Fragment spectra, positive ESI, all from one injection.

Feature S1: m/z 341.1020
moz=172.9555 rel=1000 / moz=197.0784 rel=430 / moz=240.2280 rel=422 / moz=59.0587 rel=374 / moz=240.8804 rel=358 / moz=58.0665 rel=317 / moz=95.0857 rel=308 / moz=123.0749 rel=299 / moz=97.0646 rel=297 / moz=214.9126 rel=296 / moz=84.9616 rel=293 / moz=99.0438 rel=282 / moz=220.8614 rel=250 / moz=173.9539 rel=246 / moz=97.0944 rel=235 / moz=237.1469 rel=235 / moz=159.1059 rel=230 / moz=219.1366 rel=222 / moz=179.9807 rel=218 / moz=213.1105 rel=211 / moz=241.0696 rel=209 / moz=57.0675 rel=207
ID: Small ions: 95.0857 C7H11+. No formula scored well. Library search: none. Retention time: 19.2 min.

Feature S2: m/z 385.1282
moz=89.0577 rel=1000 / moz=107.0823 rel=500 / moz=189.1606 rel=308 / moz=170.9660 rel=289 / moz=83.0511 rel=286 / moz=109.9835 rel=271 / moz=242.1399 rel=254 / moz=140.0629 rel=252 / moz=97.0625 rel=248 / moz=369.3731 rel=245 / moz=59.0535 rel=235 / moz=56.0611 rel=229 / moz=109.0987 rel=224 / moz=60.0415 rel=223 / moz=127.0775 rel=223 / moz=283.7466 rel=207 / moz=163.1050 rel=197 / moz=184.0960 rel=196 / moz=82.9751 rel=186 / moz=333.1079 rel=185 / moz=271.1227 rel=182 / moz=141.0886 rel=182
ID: Best ion formula, uncertain: C21H21O7+. This scan alone may not settle the call. Some main peaks are unassigned, so the spectrum may be mixed. Retention time: 19.2 min.

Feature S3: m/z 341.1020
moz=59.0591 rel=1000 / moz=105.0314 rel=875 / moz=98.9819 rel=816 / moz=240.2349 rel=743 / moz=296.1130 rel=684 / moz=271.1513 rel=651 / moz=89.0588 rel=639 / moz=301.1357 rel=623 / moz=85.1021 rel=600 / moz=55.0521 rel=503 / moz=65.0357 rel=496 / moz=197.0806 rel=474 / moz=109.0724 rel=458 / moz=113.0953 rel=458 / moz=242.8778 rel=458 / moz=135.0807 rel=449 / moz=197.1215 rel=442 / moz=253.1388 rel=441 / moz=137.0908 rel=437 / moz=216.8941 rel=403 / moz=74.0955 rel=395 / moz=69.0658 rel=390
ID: Best ion formula, uncertain: C19H17O6+. Some main peaks are unassigned, so the spectrum may be mixed. Retention time: 19.1 min.

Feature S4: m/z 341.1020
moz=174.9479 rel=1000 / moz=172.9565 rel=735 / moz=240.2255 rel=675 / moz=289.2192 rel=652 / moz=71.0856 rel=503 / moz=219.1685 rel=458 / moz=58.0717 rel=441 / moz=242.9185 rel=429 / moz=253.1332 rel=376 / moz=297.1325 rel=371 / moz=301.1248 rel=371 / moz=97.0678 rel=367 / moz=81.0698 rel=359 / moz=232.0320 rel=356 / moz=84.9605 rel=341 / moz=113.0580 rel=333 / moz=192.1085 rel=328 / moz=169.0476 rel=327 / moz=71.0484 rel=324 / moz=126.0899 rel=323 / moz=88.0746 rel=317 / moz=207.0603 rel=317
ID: Small ions: 88.0746 C4H10NO+, 81.0698 C6H9+, 71.0856 C5H11+. No formula scored well. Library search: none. Retention time: 19.0 min.

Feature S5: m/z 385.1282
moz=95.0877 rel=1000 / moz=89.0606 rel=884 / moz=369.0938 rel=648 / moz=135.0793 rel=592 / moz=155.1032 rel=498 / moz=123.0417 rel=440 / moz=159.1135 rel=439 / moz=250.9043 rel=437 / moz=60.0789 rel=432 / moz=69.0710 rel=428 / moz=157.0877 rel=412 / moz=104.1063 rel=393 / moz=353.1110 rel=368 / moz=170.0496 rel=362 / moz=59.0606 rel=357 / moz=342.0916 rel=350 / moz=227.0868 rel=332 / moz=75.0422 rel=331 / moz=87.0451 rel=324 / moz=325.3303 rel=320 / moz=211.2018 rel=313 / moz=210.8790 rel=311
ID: Best ion formula, uncertain: C21H21O7+. This scan alone may not settle the call. Some main peaks are unassigned, so the spectrum may be mixed. Retention time: 19.4 min.

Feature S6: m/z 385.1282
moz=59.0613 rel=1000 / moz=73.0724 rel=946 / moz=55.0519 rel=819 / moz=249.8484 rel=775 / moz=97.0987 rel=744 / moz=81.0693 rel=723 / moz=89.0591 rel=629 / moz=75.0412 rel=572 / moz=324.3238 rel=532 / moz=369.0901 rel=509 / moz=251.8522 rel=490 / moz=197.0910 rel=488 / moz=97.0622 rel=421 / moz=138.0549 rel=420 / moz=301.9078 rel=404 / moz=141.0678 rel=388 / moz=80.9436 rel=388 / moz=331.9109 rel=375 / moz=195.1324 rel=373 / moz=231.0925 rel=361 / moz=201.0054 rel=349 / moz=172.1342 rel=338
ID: Best ion formula, uncertain: C21H21O7+. This scan alone may not settle the call. Some main peaks are unassigned, so the spectrum may be mixed. Retention time: 19.5 min.

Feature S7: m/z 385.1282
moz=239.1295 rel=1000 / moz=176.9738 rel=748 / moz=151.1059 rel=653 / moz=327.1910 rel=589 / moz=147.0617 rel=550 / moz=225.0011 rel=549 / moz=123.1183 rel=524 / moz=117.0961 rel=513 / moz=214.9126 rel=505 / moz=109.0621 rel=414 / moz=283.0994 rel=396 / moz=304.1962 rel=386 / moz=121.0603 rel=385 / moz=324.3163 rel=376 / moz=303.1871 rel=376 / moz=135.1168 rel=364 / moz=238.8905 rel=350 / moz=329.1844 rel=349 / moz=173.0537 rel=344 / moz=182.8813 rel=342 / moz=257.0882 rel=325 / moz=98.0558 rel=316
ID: Small ions: 135.1168 C10H15+. No formula scored well. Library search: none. Retention time: 18.8 min.

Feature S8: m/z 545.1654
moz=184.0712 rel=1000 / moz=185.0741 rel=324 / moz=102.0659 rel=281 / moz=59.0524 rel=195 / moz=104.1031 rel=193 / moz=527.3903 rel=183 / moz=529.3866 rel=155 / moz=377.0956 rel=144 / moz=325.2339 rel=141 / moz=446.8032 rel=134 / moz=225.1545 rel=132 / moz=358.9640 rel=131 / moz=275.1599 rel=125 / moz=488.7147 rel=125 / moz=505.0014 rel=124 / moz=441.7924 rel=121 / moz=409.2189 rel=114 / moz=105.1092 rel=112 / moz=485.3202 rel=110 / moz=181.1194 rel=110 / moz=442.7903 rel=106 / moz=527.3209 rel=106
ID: Ranked ion formulas (unconfirmed): C24H34KN4O4S2+ (score 0.56, explains 55%). The first would be C24H34N4O4S2 as [M+K]+. Under C24H34KN4O4S2+: fragment formulas: 358.9640 C12H8KN4O3S2+, 275.1599 C13H27N2S2+, 225.1545 C7H21N4O4+, 184.0712 C7H10N3O3+, 102.0659 C3H8N3O+. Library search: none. Retention time: 18.8 min.

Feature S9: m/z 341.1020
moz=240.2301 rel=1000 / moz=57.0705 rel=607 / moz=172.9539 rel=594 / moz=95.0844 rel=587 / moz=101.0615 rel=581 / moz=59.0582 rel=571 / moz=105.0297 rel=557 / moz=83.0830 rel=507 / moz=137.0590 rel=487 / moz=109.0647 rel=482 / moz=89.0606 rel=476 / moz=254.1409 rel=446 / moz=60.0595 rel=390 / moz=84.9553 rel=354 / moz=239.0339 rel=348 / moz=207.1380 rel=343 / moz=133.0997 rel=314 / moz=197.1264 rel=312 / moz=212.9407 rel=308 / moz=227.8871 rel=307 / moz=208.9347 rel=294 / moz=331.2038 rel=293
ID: Small ions: 109.0647 C7H9O+, 57.0705 C4H9+. No formula scored well. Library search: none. Retention time: 19.4 min.

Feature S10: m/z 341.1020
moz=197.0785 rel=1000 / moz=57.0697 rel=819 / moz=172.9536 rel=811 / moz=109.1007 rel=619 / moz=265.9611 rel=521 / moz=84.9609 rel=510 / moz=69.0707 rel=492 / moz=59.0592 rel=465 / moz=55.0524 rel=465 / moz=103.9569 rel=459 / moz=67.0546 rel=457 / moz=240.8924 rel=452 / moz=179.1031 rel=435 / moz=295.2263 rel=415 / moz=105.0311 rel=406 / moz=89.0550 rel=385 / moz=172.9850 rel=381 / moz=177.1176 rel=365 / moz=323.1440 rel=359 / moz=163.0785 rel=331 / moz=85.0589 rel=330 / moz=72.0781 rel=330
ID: Small ions: 109.1007 C8H13+, 69.0707 C5H9+, 67.0546 C5H7+, 57.0697 C4H9+. No formula scored well. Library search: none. Retention time: 19.3 min.

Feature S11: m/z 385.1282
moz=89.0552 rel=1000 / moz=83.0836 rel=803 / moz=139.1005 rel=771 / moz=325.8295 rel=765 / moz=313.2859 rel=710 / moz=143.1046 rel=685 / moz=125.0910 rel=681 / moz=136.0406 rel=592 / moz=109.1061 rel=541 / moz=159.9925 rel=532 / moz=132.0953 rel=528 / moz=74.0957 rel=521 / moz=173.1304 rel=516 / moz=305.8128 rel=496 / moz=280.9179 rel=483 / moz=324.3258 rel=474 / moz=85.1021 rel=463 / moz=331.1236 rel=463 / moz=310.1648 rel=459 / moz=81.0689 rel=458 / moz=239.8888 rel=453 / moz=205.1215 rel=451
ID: Best ion formula, uncertain: C21H21O7+. This scan alone may not settle the call. Some main peaks are unassigned, so the spectrum may be mixed. Retention time: 19.3 min.

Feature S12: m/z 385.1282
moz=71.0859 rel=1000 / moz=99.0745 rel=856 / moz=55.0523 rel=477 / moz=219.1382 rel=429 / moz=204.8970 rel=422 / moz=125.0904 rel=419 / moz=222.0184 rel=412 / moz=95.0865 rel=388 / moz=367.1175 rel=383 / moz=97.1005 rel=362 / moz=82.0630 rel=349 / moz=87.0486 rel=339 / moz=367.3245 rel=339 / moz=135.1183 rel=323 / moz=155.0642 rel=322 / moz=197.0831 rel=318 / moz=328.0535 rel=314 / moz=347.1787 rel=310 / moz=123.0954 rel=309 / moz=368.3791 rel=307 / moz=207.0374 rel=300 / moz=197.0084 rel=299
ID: Best ion formula, uncertain: C21H21O7+. Some main peaks are unassigned, so the spectrum may be mixed. Retention time: 19.3 min.

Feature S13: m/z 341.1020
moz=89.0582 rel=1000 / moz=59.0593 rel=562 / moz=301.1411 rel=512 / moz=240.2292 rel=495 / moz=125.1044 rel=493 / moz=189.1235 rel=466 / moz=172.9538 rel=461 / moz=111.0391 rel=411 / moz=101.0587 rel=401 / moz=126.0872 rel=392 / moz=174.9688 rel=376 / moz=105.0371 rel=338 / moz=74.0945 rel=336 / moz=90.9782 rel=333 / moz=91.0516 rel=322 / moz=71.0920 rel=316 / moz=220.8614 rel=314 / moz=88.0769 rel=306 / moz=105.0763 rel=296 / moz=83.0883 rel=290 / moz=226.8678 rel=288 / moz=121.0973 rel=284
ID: Small ions: 59.0593 C2H7N2+. No formula scored well. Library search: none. Retention time: 18.9 min.

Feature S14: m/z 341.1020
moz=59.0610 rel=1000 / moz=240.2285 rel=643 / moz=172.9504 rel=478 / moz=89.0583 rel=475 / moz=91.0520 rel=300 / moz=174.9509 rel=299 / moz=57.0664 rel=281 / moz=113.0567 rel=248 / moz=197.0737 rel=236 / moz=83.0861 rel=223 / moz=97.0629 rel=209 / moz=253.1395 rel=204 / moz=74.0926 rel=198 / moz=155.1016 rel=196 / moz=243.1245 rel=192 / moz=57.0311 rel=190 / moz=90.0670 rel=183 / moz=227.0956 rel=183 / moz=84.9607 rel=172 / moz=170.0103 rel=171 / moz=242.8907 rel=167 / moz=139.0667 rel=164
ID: Mass differences fit H3PO4 to 243.1245. Small ions: 83.0861 C6H11+, 59.0610 C2H7N2+. No formula scored well. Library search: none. Retention time: 19.0 min.

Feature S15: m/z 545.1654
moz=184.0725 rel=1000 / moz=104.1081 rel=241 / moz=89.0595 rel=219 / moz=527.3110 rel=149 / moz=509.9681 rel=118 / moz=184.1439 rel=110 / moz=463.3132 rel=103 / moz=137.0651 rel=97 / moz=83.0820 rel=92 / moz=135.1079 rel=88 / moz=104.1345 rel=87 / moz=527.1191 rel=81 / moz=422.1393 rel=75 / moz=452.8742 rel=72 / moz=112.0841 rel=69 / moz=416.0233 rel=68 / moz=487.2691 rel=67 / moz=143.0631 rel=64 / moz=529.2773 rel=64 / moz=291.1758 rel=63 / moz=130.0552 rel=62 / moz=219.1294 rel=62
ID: Small ions: 89.0595 C4H9O2+. Commonly read as 89.0595 (polyethylene glycol unit), though other structures fit. No formula scored well. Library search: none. Retention time: 18.9 min.

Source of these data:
Source: Homo sapiens
Instrument: 6520 Quadrupole Time-of-Flight LC/MS
Study design: In vitro metabolism of curcumin by human liver microsomes, analysed by LC-MS to detect curcumin metabolites.
Preparation in this study: Curcumin incubated with human liver microsomes in vitro; analysed by LC-QTOF MS on an Agilent 6520.
Sample metadata: material: human liver microsomes; treatment: curcumin; setting: in vitro incubation
Study: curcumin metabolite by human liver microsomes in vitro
